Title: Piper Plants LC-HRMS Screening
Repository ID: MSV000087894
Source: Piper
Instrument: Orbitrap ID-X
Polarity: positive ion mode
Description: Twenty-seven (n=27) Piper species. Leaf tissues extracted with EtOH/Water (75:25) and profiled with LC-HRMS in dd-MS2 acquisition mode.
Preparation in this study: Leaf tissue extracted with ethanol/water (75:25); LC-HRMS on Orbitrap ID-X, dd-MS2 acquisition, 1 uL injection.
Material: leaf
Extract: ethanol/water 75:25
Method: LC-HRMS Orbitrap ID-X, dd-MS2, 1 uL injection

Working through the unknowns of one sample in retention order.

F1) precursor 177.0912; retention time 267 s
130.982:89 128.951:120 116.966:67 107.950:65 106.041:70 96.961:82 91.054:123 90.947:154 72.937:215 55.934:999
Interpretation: Tentative composition C11H13O2+. The call may need more than this one scan. Much of the strong signal is not assigned to this ion.

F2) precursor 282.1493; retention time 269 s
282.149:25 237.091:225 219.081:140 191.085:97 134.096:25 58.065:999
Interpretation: C18H20NO2+; most likely C18H20NO2 as [M]+. No structure assigned. Estimated probability 0.70.
Structure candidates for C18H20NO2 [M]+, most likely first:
- C[N+]1(C)CCc2cccc3c2C1Cc1ccc(O)c(O)c1-3: 27%
- C[N+]1(C)CCc2cc(O)c(O)c3c2C1Cc1ccccc1-3 (in silico): 5%
- none of these: 68%
Annotated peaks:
- 282.149 = C18H20NO2+ precursor
- 237.091 = C16H13O2+ (loss of C2H7N)
- 219.081 = C16H11O+ (loss of C2H9NO)
- 191.085 = C15H11+ (loss of C3H9NO2)
- 58.065 = C3H8N+

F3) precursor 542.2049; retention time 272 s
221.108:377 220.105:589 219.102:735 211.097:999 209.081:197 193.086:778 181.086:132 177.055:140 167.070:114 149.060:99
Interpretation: By mass alone: 167.070 C9H11O3+. No formula scored well. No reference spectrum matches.

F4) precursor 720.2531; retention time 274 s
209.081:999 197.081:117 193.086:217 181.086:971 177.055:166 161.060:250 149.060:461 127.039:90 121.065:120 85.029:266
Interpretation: By mass alone: 127.039 C6H7O3+, 121.065 C8H9O+, 85.029 C4H5O2+. No formula scored well. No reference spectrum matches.

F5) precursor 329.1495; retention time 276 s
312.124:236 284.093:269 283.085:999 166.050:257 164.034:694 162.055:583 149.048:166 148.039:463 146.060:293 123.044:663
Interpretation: Composition C18H21N2O4+; not identified further. Estimated probability 0.93.
Annotated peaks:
- 166.050 = C8H8NO3+
- 164.034 = C8H6NO3+
- 162.055 = C9H8NO2+
- 148.039 = C8H6NO2+
- 146.060 = C9H8NO+
- 123.044 = C7H7O2+

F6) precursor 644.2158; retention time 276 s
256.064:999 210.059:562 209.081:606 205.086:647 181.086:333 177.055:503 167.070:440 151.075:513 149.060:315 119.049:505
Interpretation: Tentative composition C32H38NO11S+. Estimated probability 0.50.
Annotated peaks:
- 256.064 = C11H14NO4S+
- 210.059 = C10H12NO2S+
- 209.081 = C11H13O4+
- 205.086 = C12H13O3+
- 181.086 = C10H13O3+
- 177.055 = C10H9O3+
- 167.070 = C9H11O3+
- 151.075 = C9H11O2+
- 149.060 = C9H9O2+
- 119.049 = C8H7O+

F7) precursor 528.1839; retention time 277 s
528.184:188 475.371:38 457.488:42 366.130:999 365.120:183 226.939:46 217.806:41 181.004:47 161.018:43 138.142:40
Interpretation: Tentative composition C25H31NNaO10+. Estimated probability 0.73.
Annotated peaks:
- 528.184 = C25H31NNaO10+ precursor
- 366.130 = C19H21NNaO5+
- 365.120 = C16H22NaO8+

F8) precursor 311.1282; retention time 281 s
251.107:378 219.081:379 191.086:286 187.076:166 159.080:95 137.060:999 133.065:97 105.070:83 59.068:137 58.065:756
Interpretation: C19H19O4+; most likely C19H18O4 as [M+H]+. No structure assigned. Estimated probability 0.76.
Annotated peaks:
- 219.081 = C16H11O+ (loss of C3H8O3)
- 191.086 = C15H11+
- 187.076 = C12H11O2+
- 159.080 = C11H11O+
- 137.060 = C8H9O2+
- 133.065 = C9H9O+
- 105.070 = C8H9+
